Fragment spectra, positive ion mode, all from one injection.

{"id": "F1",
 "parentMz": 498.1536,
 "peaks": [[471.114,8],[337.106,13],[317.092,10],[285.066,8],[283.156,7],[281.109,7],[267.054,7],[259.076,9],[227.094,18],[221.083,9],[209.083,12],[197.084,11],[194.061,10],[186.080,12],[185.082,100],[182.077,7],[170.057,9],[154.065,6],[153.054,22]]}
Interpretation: Best ion formula, uncertain: C19H29N3NaO9S+. This ion alone may not settle the call. RT 2.6 min.
Fragment ions: 185.082: C9H13O4+ | 197.084: C7H17O4S+

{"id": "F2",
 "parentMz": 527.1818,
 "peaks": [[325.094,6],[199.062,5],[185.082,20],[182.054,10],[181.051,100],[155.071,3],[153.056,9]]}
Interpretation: [M+H]+ of C24H30O13; a weak lead is COc1cc(C(=O)OCC2OC(Oc3cc(OC)c(OC)c(OC)c3)C(O)C(O)C2O)cc(OC)c1O or something close to it. Class: Tannins. RT 3.8 min.
Fragment ions: 153.056: C8H9O3+ | 181.051: C9H9O4+ | 185.082: C9H13O4+ | 199.062: C9H11O5+ | 325.094: C15H17O8+
Candidates for C24H30O13 [M+H]+, with the chance of each: COc1cc(C(=O)OCC2OC(Oc3cc(OC)c(OC)c(OC)c3)C(O)C(O)C2O)cc(OC)c1O, p=0.12 | COc1cc(OC)c(OC2OC(COC(=O)c3cc(OC)c(O)c(OC)c3)C(O)C(O)C2O)c(OC)c1 (in silico), p=0.04 | other, p=0.84

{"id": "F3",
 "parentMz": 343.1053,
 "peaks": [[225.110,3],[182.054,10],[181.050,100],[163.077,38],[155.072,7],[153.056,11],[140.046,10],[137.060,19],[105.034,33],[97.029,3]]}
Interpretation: [M+H-H2O]+ of C15H20O10; a weak lead is COc1cc(C(=O)OCC2OC(O)C(O)C(O)C2O)cc(OC)c1O or something close to it. RT 3.4 min.
Fragment ions: 105.034: C7H5O+ | 137.060: C8H9O2+ | 153.056: C8H9O3+ | 155.072: C8H11O3+ | 163.077: C10H11O2+ | 181.050: C9H9O4+
Candidates for C15H20O10 [M+H-H2O]+, with the chance of each: COc1cc(C(=O)OCC2OC(O)C(O)C(O)C2O)cc(OC)c1O, p=0.30 | Benzoic acid + 1O, 2MeO, O-Hex, COc1cc(C(=O)OC2OC(CO)C(O)C(O)C2O)cc(OC)c1O, p=0.08 | COc1cc(C(=O)OC2C(O)OC(CO)C(O)C2O)cc(OC)c1O, p=0.05 | COc1cc(C(=O)OC2C(O)C(O)OC(CO)C2O)cc(OC)c1O (in silico), p=0.04 | other, p=0.53

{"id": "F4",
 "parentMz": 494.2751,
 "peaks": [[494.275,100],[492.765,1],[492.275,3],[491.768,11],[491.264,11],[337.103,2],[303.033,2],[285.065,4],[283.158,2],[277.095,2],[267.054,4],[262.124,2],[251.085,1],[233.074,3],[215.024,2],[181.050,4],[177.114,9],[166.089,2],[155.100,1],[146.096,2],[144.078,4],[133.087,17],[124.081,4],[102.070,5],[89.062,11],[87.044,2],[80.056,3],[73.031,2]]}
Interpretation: Best ion formula, uncertain: C24H41NNaO8+. This ion alone may not settle the call. RT 3.9 min.

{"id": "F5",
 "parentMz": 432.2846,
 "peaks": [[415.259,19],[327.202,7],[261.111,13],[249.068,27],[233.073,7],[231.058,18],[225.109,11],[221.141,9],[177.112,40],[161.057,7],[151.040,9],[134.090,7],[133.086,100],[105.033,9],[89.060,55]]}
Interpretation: [M+NH4]+ of C18H38O10, probably Nonaethylene glycol, OCCOCCOCCOCCOCCOCCOCCOCCOCCO. Class: Organooxygen compounds. RT 3.0 min.
Fragment ions: 89.060: C4H9O2+ | 105.033: C7H5O+ | 133.086: C6H13O3+ | 151.040: C8H7O3+ | 177.112: C8H17O4+ | 221.141: C10H21O5+ | 327.202: C14H31O8+ | 415.259: C18H39O10+ loss of NH3
Candidates for C18H38O10 [M+NH4]+, with the chance of each: Nonaethylene glycol, OCCOCCOCCOCCOCCOCCOCCOCCOCCO, p=0.84 | other, p=0.16

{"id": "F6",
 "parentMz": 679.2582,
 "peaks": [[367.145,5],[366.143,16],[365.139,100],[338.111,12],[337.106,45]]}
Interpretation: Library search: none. Tentative formulas, best first: C33H43O15+ (score 0.37, explains 100%); C31H44NaO15+ (score 0.10, explains 100%). RT 2.9 min.

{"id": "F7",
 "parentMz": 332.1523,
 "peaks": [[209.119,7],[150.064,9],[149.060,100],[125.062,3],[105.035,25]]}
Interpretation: [M+NH4]+ of C18H18O5, probably Diethylene glycol dibenzoate, O=C(OCCOCCOC(=O)c1ccccc1)c1ccccc1. Class: Benzene and substituted derivatives. A better scan would help confirm this. RT 4.3 min.
Fragment ions: 105.035: C7H5O+ benzoyl | 149.060: C9H9O2+ | 209.119: C12H17O3+
Candidates for C18H18O5 [M+NH4]+, with the chance of each: Diethylene glycol dibenzoate, O=C(OCCOCCOC(=O)c1ccccc1)c1ccccc1, p=0.84 | other, p=0.16

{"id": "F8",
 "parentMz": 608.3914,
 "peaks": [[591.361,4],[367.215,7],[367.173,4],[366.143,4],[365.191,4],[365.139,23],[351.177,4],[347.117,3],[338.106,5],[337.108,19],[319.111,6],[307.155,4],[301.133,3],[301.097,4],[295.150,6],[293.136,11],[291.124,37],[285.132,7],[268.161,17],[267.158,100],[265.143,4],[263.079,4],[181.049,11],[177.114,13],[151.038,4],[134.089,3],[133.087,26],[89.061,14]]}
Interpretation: Tentatively HO-PEG13-OH, OCCOCCOCCOCCOCCOCCOCCOCCOCCOCCOCCOCCOCCO (C26H54O14, [M+NH4]+). RT 3.4 min.
Fragment ions: 89.061: C4H9O2+ | 133.087: C6H13O3+ | 177.114: C8H17O4+ | 181.049: C9H9O4+ | 267.158: C15H23O4+ | 285.132: C14H21O6+ | 291.124: C16H19O5+ | 295.150: C23H19+ | 591.361: C26H55O14+ loss of NH3
Candidates for C26H54O14 [M+NH4]+, with the chance of each: HO-PEG13-OH, OCCOCCOCCOCCOCCOCCOCCOCCOCCOCCOCCOCCOCCO, p=0.66 | other, p=0.34

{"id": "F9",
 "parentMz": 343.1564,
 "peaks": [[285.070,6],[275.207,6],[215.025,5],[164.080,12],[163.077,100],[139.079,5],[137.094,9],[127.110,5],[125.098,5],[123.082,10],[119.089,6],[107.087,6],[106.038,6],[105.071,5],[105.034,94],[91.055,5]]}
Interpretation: Tentatively Di(propylene glycol) dibenzoate, CC(COCC(C)OC(=O)c1ccccc1)OC(=O)c1ccccc1 (C20H22O5, [M+H]+). Class: Benzene and substituted derivatives. RT 4.3 min.
Fragment ions: 91.055: C7H7+ | 105.034: C7H5O+ | 105.071: C8H9+ | 107.087: C8H11+ | 123.082: C8H11O+ | 125.098: C8H13O+ | 127.110: C8H15O+ | 137.094: C9H13O+ | 163.077: C10H11O2+
Candidates for C20H22O5 [M+H]+, with the chance of each: Di(propylene glycol) dibenzoate, CC(COCC(C)OC(=O)c1ccccc1)OC(=O)c1ccccc1, p=0.59 | 2-(2-benzoyloxypropoxy)propyl benzoate, CC(COC(=O)c1ccccc1)OCC(C)OC(=O)c1ccccc1, p=0.11 | 3-(3-benzoyloxypropoxy)propyl benzoate, O=C(OCCCOCCCOC(=O)c1ccccc1)c1ccccc1, p=0.10 | 2-(1-benzoyloxypropan-2-yloxy)propyl benzoate, CC(COC(=O)c1ccccc1)OC(C)COC(=O)c1ccccc1, p=0.09 | other, p=0.11

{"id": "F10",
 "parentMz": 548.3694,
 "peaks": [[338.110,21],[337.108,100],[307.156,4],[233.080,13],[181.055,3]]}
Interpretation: Best ion formula, uncertain: C24H54NO12+. A better scan would help confirm this. Much of the strong signal is not assigned to this ion. RT 3.3 min.

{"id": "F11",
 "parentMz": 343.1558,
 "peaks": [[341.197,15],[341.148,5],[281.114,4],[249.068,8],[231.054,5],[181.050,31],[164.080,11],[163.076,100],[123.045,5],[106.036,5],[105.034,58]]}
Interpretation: Tentatively Di(propylene glycol) dibenzoate, CC(COCC(C)OC(=O)c1ccccc1)OC(=O)c1ccccc1 (C20H22O5, [M+H]+). Class: Benzene and substituted derivatives. RT 3.0 min.
Fragment ions: 105.034: C7H5O+ | 123.045: C7H7O2+ | 163.076: C10H11O2+ | 181.050: C9H9O4+
Candidates for C20H22O5 [M+H]+, with the chance of each: Di(propylene glycol) dibenzoate, CC(COCC(C)OC(=O)c1ccccc1)OC(=O)c1ccccc1, p=0.59 | 2-(2-benzoyloxypropoxy)propyl benzoate, CC(COC(=O)c1ccccc1)OCC(C)OC(=O)c1ccccc1, p=0.11 | 3-(3-benzoyloxypropoxy)propyl benzoate, O=C(OCCCOCCCOC(=O)c1ccccc1)c1ccccc1, p=0.10 | 2-(1-benzoyloxypropan-2-yloxy)propyl benzoate, CC(COC(=O)c1ccccc1)OC(C)COC(=O)c1ccccc1, p=0.09 | other, p=0.11

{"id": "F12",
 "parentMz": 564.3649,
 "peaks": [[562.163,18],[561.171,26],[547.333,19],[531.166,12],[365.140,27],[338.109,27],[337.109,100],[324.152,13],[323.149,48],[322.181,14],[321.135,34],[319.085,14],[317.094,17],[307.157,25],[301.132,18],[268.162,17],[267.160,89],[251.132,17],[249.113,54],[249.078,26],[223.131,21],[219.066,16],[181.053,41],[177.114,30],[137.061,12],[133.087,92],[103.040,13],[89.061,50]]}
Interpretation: Composition C24H54NO13+; not identified further. A better scan would help confirm this. RT 3.4 min.
Fragment ions: 89.061: C4H9O2+ | 103.040: C4H7O3+ | 133.087: C6H13O3+ | 137.061: C8H9O2+ | 177.114: C8H17O4+ | 219.066: C12H11O4+ | 223.131: C13H19O3+ | 249.078: C13H13O5+ | 249.113: C14H17O4+ | 267.160: C15H23O4+ | 547.333: C24H51O13+ loss of NH3

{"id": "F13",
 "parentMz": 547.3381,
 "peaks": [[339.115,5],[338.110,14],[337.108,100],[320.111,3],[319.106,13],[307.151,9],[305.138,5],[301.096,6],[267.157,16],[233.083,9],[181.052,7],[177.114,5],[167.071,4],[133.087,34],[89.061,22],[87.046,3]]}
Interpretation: Composition C24H51O13+; not identified further. Much of the strong signal is not assigned to this ion. RT 3.3 min.

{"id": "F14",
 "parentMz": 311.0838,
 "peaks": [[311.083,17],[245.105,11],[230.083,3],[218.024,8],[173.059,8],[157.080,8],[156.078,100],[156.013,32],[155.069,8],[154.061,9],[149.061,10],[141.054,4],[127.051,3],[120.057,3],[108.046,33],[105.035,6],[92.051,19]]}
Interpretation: [M+H]+ of C12H14N4O4S; a weak lead is Sulfadimethoxine, COc1cc(NS(=O)(=O)c2ccc(N)cc2)nc(OC)n1 or something close to it. A better scan would help confirm this. RT 3.9 min.
Fragment ions: 92.051: C6H6N+ | 108.046: C6H6NO+ | 141.054: C7H9O3+ | 149.061: C9H9O2+ | 154.061: C6H8N3O2+ | 156.013: C6H6NO2S+ | 156.078: C6H10N3O2+ | 218.024: C6H8N3O4S+ loss of C6H7N | 245.105: C12H13N4O2+ loss of H2O2S | 311.083: C12H15N4O4S+ precursor
Candidates for C12H14N4O4S [M+H]+, with the chance of each: Sulfadimethoxine, COc1cc(NS(=O)(=O)c2ccc(N)cc2)nc(OC)n1, p=0.20 | Sulfadoxine, COc1ncnc(NS(=O)(=O)c2ccc(N)cc2)c1OC, p=0.06 | other, p=0.74

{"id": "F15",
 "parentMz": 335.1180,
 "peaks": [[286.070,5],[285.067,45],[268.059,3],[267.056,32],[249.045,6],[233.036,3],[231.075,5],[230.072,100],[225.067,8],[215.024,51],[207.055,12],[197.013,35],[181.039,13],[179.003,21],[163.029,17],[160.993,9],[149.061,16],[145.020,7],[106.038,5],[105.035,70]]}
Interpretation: Reads as metal adduct ion. RT 3.7 min.

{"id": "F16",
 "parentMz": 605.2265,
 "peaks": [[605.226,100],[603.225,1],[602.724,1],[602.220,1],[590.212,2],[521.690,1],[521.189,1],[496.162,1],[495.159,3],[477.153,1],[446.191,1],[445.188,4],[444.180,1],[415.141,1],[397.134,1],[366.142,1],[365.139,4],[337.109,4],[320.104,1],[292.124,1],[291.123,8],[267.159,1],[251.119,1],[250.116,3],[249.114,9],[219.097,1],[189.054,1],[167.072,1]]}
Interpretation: C28H38NaO13+; most likely C28H38O13 as [M+Na]+. No structure assigned. A better scan would help confirm this. RT 3.2 min.
Fragment ions: 167.072: C9H11O3+ | 219.097: C11H16NaO3+ | 249.114: C14H17O4+ | 605.226: C28H38NaO13+ precursor

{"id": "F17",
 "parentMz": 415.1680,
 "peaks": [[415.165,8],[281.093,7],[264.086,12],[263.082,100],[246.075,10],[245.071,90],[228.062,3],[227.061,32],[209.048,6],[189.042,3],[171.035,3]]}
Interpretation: Best ion formula, uncertain: C30H23O2+. May be an in-source fragment. Much of the strong signal is not assigned to this ion. RT 3.5 min.

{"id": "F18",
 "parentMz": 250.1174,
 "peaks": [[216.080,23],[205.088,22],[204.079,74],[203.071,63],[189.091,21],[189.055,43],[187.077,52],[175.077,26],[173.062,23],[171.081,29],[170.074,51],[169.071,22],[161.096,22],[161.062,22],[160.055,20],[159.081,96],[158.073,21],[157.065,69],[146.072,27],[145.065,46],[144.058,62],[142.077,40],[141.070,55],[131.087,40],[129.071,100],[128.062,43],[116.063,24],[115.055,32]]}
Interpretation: Best ion formula, uncertain: C14H17O4+. What was isolated is the M+1 isotope of that ion. RT 3.2 min.

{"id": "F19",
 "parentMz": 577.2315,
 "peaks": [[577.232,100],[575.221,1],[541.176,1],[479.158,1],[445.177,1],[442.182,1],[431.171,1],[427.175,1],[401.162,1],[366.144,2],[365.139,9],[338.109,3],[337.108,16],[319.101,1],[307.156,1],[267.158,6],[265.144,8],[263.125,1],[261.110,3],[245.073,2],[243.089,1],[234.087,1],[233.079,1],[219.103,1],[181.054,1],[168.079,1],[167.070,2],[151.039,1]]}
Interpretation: C27H38NaO12+; most likely C27H38O12 as [M+Na]+. No structure assigned. This ion alone may not settle the call. RT 3.5 min.
Fragment ions: 151.039: C8H7O3+ | 219.103: C13H15O3+ | 243.089: C11H15O6+ | 263.125: C13H20NaO4+ | 307.156: C17H23O5+ | 577.232: C27H38NaO12+ precursor

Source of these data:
Organism or sample type: Homo sapiens
Instrument: maXis
Preparation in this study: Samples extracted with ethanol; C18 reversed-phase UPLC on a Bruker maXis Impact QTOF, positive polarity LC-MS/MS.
Material: skin swab
Method: C18 RP-UPLC maXis Impact positive mode
Clinical group: healthy late preterm infant
Repository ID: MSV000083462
